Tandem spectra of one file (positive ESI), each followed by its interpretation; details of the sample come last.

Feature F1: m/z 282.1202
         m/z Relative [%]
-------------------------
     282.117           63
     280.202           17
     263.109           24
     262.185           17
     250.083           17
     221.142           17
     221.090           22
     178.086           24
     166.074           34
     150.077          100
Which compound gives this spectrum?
Ion formula probably C11H16N5O4+. tR 77 s.
Annotated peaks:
282.117 C11H16N5O4+ (precursor)
221.090 C9H11N5O2+•
166.074 C8H10N2O2+•

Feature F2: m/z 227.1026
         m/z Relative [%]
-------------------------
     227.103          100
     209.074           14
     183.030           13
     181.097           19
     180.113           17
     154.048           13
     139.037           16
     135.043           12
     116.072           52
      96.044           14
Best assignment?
C10H15N2O4+; most likely C10H14N2O4 as [M+H]+. No structure assigned. tR 75 s.

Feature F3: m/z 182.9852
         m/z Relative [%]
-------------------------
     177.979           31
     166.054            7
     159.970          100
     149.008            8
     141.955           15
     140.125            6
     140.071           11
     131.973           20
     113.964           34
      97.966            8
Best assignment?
Likely inorganic or metal-containing ion. tR 77 s.

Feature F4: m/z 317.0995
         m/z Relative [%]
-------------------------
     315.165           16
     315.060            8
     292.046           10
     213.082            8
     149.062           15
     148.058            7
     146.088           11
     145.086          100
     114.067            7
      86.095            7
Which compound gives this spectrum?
Ion formula probably C10H22O9P+. Class: Glycerophospholipids. tR 76 s.
Annotated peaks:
145.086 C7H13O3+
Ranked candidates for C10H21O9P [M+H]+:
PG 4:0, CCCC(=O)OCC(O)COP(=O)(O)OCC(O)CO (0.26)
CC(C)C(=O)OCC(O)COP(=O)(O)OCC(O)CO (0.13)
CCC(=O)OCC(COP(=O)(O)OCC(O)CO)OC (0.10)
none of these (0.51)

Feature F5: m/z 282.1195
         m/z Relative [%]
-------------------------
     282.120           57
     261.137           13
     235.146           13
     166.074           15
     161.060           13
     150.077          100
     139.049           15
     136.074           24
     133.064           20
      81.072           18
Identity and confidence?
Ion formula probably C11H16N5O4+. tR 76 s.
Annotated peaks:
282.120 C11H16N5O4+ (precursor)
166.074 C8H10N2O2+•
150.077 C6H8N5+
139.049 C6H7N2O2+

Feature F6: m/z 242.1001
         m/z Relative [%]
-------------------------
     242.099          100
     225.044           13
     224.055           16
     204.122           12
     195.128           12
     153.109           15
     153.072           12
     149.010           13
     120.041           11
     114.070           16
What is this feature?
Ion formula probably C9H17NNaO5+. Another ion of the same compound would help confirm this. tR 77 s.

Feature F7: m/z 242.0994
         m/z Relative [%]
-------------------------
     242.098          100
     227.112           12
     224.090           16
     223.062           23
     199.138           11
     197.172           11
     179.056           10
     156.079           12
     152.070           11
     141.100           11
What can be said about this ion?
Ion formula probably C9H17NNaO5+. Another ion of the same compound would help confirm this. tR 75 s.

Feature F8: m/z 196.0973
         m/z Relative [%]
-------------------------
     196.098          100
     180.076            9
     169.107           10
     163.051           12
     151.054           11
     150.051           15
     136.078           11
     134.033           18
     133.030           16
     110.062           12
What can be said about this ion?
Ion formula probably C10H14NO3+. tR 74 s.

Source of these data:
Organism or sample type: Mus musculus
Mass spectrometer: maXis
Study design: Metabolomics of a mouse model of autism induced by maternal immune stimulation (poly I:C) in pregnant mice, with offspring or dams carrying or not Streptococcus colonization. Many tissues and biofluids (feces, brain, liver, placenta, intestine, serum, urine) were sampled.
Material: cecum
Treatment: saline, Streptococcus
Data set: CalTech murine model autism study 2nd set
